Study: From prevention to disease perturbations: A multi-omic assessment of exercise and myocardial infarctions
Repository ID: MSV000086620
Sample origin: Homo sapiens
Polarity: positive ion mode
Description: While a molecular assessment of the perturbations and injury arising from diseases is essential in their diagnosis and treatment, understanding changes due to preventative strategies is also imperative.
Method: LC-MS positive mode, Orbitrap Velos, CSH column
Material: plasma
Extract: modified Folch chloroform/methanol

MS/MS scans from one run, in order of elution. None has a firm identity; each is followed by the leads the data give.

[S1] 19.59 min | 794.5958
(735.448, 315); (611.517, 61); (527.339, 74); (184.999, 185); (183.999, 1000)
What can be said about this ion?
Tentative composition C46H83NO7P+. The selected precursor is its M+2 isotope peak.

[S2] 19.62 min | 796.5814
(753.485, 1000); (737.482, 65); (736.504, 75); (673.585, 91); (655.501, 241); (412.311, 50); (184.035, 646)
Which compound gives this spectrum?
Tentative composition C45H83NO8P+. A better scan would help confirm this. Much of the strong signal is not assigned to this ion.

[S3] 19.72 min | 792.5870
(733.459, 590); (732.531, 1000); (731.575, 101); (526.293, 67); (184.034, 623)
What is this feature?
Likely the lipid PC 38:4 (C46H84NO8P, [M+H-H2O]+). Much of the strong signal is not assigned to this ion.

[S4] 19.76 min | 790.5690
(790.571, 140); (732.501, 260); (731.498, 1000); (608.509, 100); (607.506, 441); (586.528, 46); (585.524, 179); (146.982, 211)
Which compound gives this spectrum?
Likely formula C44H82NO7P ([M+Na]+, ion C44H82NNaO7P+). (p = 0.73).
Fragment ions: 146.982 = C2H5NaO4P+ | 585.524 = C39H69O3+ | 731.498 = C41H73NaO7P+ (loss of C3H9N) | 790.571 = C44H82NNaO7P+ precursor

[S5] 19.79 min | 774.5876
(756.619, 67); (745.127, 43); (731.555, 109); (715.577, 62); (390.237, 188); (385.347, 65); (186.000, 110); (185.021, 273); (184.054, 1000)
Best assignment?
Tentative composition C46H80NO8+. A better scan would help confirm this. Much of the strong signal is not assigned to this ion.

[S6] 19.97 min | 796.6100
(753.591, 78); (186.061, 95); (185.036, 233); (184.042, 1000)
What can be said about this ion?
Tentative composition C46H85NO7P+. The selected precursor is its M+2 isotope peak.

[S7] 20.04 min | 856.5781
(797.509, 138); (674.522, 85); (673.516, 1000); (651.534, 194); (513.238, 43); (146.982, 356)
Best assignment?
Tentatively the lipid PC 40:6 (C48H84NO8P, [M+Na]+). (p = 0.61).
Fragment ions: 146.982 = C2H5NaO4P+ | 513.238 = C27H39NaO6P+ | 797.509 = C45H75NaO8P+ (loss of C3H9N)

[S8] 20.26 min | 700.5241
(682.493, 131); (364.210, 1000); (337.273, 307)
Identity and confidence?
Tentative composition C39H75NO7P+.

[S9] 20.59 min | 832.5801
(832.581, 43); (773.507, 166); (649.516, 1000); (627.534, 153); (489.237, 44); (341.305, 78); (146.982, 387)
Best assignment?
Tentatively the lipid PC 38:4 (C46H84NO8P, [M+Na]+). (p = 0.50).
Fragment ions: 146.982 = C2H5NaO4P+ | 341.305 = C21H41O3+ | 489.237 = C25H39NaO6P+ | 773.507 = C43H75NaO8P+ (loss of C3H9N) | 832.581 = C46H84NNaO8P+ precursor

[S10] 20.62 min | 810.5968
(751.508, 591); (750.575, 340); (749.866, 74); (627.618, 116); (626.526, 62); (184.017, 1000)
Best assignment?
Tentative composition C46H85NO8P+.

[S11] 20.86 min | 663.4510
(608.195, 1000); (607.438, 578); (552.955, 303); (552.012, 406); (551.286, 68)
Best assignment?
Composition C42H64O4P+; not identified further. A better scan would help confirm this. Much of the strong signal is not assigned to this ion.

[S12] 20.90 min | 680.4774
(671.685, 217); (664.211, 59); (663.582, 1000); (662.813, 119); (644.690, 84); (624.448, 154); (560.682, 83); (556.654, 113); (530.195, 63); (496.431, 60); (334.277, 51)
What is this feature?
Tentative composition C42H67NO4P+. Another ion of the same compound would help confirm this. Much of the strong signal is not assigned to this ion.

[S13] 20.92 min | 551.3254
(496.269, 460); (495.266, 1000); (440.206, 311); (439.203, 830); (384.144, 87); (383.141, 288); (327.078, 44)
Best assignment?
Likely formula C34H47O4P ([M+H]+, ion C34H48O4P+). (p = 0.72).
Chance of each structure for C34H47O4P [M+H]+: bis(2,4-ditert-butylphenyl) phenyl phosphate, CC(C)(C)c1ccc(OP(=O)(Oc2ccccc2)Oc2ccc(C(C)(C)C)cc2C(C)(C)C)c(C(C)(C)C)c1 0.28 | CC(C)(C)c1ccc(OP(=O)(Oc2ccc(C(C)(C)C)cc2)Oc2ccc(C(C)(C)C)cc2C(C)(C)C)cc1 (in silico) 0.03 | other 0.69
Fragment ions: 327.078 = C18H16O4P+ | 383.141 = C22H24O4P+ | 439.203 = C26H32O4P+ | 495.266 = C30H40O4P+ (loss of C4H8)

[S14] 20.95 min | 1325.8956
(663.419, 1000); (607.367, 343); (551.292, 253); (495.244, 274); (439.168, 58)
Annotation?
Composition C84H127O8P2+; not identified further. Another ion of the same compound would help confirm this. Much of the strong signal is not assigned to this ion.

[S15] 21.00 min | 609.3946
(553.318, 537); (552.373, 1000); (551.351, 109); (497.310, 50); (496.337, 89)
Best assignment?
Tentative composition C38H56O4P+. The selected precursor is its M+2 isotope peak. (p = 0.54)

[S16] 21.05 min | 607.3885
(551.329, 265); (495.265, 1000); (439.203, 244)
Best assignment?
Likely formula C38H55O4P ([M+H]+, ion C38H56O4P+). (p = 0.88).
Chance of each structure for C38H55O4P [M+H]+: CC(C)(C)c1ccc(OP(=O)(Oc2ccc(C(C)(C)C)cc2C(C)(C)C)Oc2ccc(C(C)(C)C)cc2C(C)(C)C)cc1 (in silico) 0.16 | (2-tert-butylphenyl) bis(2,4-ditert-butylphenyl) phosphate, CC(C)(C)c1ccc(OP(=O)(Oc2ccccc2C(C)(C)C)Oc2ccc(C(C)(C)C)cc2C(C)(C)C)c(C(C)(C)C)c1 0.04 | other 0.80
Fragment ions: 439.203 = C26H32O4P+ | 495.265 = C30H40O4P+ | 551.329 = C34H48O4P+ (loss of C4H8)
